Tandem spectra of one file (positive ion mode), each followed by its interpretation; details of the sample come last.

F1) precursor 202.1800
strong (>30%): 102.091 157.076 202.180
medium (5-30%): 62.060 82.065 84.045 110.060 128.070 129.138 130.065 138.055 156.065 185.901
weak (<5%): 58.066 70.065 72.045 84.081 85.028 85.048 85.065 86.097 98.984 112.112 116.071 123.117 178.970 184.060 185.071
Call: Tentatively 4-Hydroxy-1-(2-hydroxyethyl)-2,2,6,6-tetramethylpiperidine, CC1(C)CC(O)CC(C)(C)N1CCO (C11H23NO2, [M+H]+). tR 23 s.
Annotated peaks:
62.060 C2H8NO+
70.065 C4H8N+
72.045 C3H6NO+
82.065 C5H8N+
84.045 C4H6NO+
85.028 C4H5O2+
85.065 C5H9O+
102.091 C5H12NO+
112.112 C7H14N+ loss of C4H10O2
123.117 C9H15+ loss of C2H9NO2
202.180 precursor
Ranked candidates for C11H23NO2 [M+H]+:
4-Hydroxy-1-(2-hydroxyethyl)-2,2,6,6-tetramethylpiperidine, CC1(C)CC(O)CC(C)(C)N1CCO (61%)
1-(2-hydroxyethyl)-2,2,5,5-tetramethylpiperidin-4-ol, CC1(C)CN(CCO)C(C)(C)CC1O (8%)
1-hydroxy-2,2,6-trimethyl-6-propylpiperidin-4-ol, CCCC1(C)CC(O)CC(C)(C)N1O (8%)
1-(2-hydroxyethyl)-2,2,5,6-tetramethylpiperidin-4-ol, CC1C(O)CC(C)(C)N(CCO)C1C (4%)
1-(methoxymethyl)-2,2,6,6-tetramethylpiperidin-4-ol, COCN1C(C)(C)CC(O)CC1(C)C (3%)
other (16%)

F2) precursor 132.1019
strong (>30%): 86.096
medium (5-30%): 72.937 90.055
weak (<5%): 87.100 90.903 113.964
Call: [M+H]+ of C6H13NO2; a weak lead is Leucine, CC(C)CC(N)C(=O)O or something close to it. Likely class: Carboxylic acids and derivatives. tR 23 s.
Annotated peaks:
86.096 C5H12N+ loss of CH2O2
90.055 C3H8NO2+ loss of C3H6
Ranked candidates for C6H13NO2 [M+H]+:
Leucine, CC(C)CC(N)C(=O)O (55%)
Isoleucine, CCC(C)C(N)C(=O)O (6%)
other (39%)

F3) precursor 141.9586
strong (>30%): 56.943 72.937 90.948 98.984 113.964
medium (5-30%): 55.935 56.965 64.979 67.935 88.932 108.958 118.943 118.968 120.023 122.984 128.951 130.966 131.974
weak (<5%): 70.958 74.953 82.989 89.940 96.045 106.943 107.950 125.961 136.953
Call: Likely inorganic or metal-containing ion. tR 24 s.

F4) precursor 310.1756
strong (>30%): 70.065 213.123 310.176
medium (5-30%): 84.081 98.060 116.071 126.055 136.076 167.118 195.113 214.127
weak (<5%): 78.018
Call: Likely Pro-Pro-Pro, O=C(O)C1CCCN1C(=O)C1CCCN1C(=O)C1CCCN1 or a close isomer (C15H23N3O4, [M+H]+). Likely class: Polypeptides. tR 24 s.
Annotated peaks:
70.065 C4H8N+
84.081 C5H10N+
98.060 C5H8NO+
116.071 C5H10NO2+
126.055 C6H8NO2+
136.076 C8H10NO+
167.118 C9H15N2O+
195.113 C10H15N2O2+
213.123 C10H17N2O3+ loss of C5H7NO
310.176 precursor
Ranked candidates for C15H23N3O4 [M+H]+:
Pro-Pro-Pro, O=C(O)C1CCCN1C(=O)C1CCCN1C(=O)C1CCCN1 (79%)
other (21%)

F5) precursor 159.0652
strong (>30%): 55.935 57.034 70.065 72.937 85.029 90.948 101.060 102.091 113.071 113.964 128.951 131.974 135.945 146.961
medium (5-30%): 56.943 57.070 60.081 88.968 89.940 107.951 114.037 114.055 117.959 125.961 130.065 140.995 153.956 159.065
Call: By mass alone: 114.055 C5H8NO2+, 113.071 C5H9N2O+, 101.060 C5H9O2+, 85.029 C4H5O2+, 57.070 C4H9+, 57.034 C3H5O+. Often a marker: 85.029 (the acylcarnitine marker); isomers are possible. tR 24 s.

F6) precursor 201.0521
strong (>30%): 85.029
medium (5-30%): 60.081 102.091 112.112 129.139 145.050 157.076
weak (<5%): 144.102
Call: Ion formula probably C10H10NaO3+. This ion alone may not settle the call. tR 24 s.
Annotated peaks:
85.029 C4H5O2+

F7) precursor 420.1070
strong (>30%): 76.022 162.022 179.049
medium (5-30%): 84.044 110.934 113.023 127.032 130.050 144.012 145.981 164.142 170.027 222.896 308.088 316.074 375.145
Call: Likely formula C15H21N3O9S ([M+H]+, ion C15H22N3O9S+). Likely class: Carboxylic acids and derivatives. tR 24 s.
Annotated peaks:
76.022 C2H6NS+
84.044 C4H6NO+
113.023 C5H5O3+
127.032 C5H7N2S+
130.050 C5H8NO3+
144.012 C5H6NO2S+
162.022 C5H8NO3S+
170.027 C7H8NO2S+
308.088 C13H14N3O6+

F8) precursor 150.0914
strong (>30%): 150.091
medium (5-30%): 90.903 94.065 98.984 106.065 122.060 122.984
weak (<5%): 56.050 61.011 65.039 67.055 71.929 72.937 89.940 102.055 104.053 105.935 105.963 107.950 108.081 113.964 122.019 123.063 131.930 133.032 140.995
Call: The ion is C9H12NO+. tR 25 s.

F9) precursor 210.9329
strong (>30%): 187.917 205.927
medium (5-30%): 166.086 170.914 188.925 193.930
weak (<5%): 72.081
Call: Likely inorganic or metal-containing ion. tR 25 s.

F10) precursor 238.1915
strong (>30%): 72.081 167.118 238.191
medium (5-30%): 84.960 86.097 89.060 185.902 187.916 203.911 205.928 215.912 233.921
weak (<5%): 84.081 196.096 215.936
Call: By mass alone: 167.118 C9H15N2O+, 86.097 C5H12N+, 84.081 C5H10N+, 72.081 C4H10N+. tR 25 s.

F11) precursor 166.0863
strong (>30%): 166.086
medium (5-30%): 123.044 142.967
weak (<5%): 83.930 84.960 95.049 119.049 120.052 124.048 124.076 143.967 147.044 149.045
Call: Likely formula C9H11NO2 ([M+H]+, ion C9H12NO2+). tR 26 s.

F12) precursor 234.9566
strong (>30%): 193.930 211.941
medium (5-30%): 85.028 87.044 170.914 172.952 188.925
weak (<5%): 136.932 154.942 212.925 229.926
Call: Likely inorganic or metal-containing ion. tR 26 s.

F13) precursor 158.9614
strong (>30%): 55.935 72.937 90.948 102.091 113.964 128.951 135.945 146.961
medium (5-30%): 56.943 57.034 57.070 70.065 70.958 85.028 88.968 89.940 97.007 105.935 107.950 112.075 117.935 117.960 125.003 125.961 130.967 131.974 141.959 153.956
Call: Likely inorganic or metal-containing ion. tR 27 s.

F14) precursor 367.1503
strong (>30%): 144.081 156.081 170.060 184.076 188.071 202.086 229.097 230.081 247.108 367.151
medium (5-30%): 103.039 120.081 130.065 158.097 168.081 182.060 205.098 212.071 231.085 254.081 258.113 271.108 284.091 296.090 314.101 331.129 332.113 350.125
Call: Neutral losses: NH3 to 350.125, H2O + NH3 to 332.113, C6H10O5 to 205.098. Formula candidates: C17H23N2O7+ (96% of fragment height). If right, neutral C17H22N2O7, [M+H]+. If C17H23N2O7+: assigned ions: 350.125 C17H20NO7+, 332.113 C17H18NO6+, 331.129 C17H19N2O5+, 314.101 C17H16NO5+, 296.090 C17H14NO4+, 284.091 C16H14NO4+, 271.108 C15H15N2O3+, 258.113 C15H16NO3+, 254.081 C15H12NO3+, 247.108 C13H15N2O3+, 230.081 C13H12NO3+, 229.097 C13H13N2O2+, 205.098 C11H13N2O2+, 202.086 C12H12NO2+, 188.071 C11H10NO2+, 184.076 C12H10NO+, 182.060 C12H8NO+, 170.060 C11H8NO+, 168.081 C12H10N+, 158.097 C11H12N+, 156.081 C11H10N+, 144.081 C10H10N+, 130.065 C9H8N+, 120.081 C8H10N+, 103.039 C4H7O3+. tR 27 s.

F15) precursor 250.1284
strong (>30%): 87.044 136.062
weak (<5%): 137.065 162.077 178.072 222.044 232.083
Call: Ion formula probably C10H20NO6+. This ion alone may not settle the call. tR 27 s.

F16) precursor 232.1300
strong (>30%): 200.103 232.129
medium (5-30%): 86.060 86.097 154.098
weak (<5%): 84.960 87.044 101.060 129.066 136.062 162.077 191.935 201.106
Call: Ion formula probably C9H18N3O4+. This scan alone may not settle the call. tR 28 s.
Annotated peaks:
86.060 C4H8NO+
86.097 C5H12N+
87.044 C4H7O2+
101.060 C5H9O2+
154.098 C7H12N3O+ loss of C2H6O3
200.103 C8H14N3O3+ loss of CH4O
232.129 precursor

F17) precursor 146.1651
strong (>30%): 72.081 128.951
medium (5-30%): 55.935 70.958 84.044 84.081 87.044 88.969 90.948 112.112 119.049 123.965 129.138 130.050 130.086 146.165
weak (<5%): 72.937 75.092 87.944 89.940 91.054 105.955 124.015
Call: The ion is C7H20N3+. Some main peaks are unassigned, so the spectrum may be mixed. tR 28 s.

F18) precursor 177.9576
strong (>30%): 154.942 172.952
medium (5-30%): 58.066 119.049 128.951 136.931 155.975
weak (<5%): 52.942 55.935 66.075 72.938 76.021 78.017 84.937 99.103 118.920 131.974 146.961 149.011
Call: Likely inorganic or metal-containing ion. tR 28 s.

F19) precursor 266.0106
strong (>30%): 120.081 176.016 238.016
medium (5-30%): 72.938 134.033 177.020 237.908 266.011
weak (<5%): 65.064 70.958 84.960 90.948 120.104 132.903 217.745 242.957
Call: Reads as iron adduct ion (FeC10H12NO4+). This scan alone may not settle the call. tR 30 s.

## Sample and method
Organism: Mus musculus
Instrument: Q Exactive
Preparation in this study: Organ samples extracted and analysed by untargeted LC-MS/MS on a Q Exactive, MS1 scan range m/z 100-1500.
Material: lung
Sex: female
Title: ABX 3D Mouse Plates 22-28
